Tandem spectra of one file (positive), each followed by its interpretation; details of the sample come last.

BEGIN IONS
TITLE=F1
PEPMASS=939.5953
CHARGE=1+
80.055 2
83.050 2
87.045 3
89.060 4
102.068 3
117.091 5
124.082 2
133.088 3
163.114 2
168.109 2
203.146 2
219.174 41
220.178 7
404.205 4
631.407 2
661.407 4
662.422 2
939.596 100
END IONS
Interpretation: Likely formula C56H84O10 ([M+Na]+, ion C56H84NaO10+). It comes off at 6.0 min.
Ranked candidates for C56H84O10 [M+Na]+: CC(C)(C)c1cc(CCC(=O)OCC(CO)(COC(=O)CCc2cc(C(C)(C)C)c(O)c(C(C)(C)C)c2)COC(=O)CCc2cc(C(C)(C)C)c(O)c(C(C)(C)C)c2)cc(C(C)(C)C)c1O (0.50) | not listed (0.50)
Peaks: 83.050 C5H7O+ | 87.045 C4H7O2+ | 117.091 C6H13O2+ | 219.174 C15H23O+ | 939.596 precursor

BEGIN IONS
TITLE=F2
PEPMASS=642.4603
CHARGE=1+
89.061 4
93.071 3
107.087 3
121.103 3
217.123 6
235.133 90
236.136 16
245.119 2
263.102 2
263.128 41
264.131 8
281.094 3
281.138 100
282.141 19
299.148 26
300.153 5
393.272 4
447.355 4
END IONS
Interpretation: Tentative composition C35H64NO9+. This ion alone may not settle the call. It comes off at 6.0 min.
Peaks: 217.123 C14H17O2+ | 235.133 C14H19O3+ | 263.128 C15H19O4+ | 281.138 C15H21O5+ | 299.148 C15H23O6+

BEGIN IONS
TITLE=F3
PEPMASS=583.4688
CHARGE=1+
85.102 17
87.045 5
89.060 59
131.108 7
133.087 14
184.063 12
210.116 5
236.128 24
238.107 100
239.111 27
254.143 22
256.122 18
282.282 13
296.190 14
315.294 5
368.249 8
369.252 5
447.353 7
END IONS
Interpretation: No confident match or formula. It comes off at 5.9 min.

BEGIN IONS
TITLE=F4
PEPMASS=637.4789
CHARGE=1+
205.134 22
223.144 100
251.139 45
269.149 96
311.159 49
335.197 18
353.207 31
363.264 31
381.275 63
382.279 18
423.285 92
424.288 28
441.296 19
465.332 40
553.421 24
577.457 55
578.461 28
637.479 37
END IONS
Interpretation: Tentative formulas, best first: C36H65N2O7+ (score 0.37, explains 88%). Mass differences fit C2H4O2 to 577.457. It comes off at 6.1 min.

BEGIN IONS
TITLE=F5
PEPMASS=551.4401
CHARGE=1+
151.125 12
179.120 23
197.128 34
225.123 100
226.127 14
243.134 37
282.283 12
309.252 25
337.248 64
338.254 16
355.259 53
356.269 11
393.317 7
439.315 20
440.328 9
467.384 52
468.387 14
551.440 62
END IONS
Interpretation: Tentative composition C32H59N2O5+. Class: Carboxylic acids and derivatives. It comes off at 6.0 min.
Peaks: 197.128 C10H17N2O2+ | 225.123 C11H17N2O3+ | 243.134 C11H19N2O4+ | 309.252 C18H33N2O2+ | 337.248 C19H33N2O3+ | 355.259 C19H35N2O4+ | 439.315 C24H43N2O5+ | 467.384 C27H51N2O4+ (loss of C5H8O) | 551.440 precursor

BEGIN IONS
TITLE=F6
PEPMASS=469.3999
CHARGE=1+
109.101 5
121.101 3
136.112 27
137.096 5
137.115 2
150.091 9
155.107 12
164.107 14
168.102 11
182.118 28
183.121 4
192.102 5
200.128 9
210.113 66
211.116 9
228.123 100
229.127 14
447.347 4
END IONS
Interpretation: Tentative formulas, best first: C27H53N2O4+ (score 0.38, explains 80%). It comes off at 6.0 min.

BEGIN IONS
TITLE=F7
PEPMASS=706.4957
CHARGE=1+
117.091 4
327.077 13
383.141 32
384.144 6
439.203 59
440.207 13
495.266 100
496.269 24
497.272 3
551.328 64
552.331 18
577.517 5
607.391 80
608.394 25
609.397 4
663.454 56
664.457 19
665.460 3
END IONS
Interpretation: Tentative formulas, best first: C37H74NO7P2+ (score 0.24, explains 92%). It comes off at 5.9 min.

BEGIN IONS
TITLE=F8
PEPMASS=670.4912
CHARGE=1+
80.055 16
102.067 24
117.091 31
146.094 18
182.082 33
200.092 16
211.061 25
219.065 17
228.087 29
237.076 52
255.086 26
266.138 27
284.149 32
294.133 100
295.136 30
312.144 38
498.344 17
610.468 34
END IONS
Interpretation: Mass differences fit C2H4O2 to 610.468. It comes off at 6.1 min.

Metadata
Organism or sample type: Zea mays
Acquired on: Q-Exactive
Preparation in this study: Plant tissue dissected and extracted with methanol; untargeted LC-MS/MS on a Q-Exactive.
Material: corn plant tissue
Treatment: untreated control
Extract: methanol
Dataset: Corn-Bacillus Interaction V
Keywords: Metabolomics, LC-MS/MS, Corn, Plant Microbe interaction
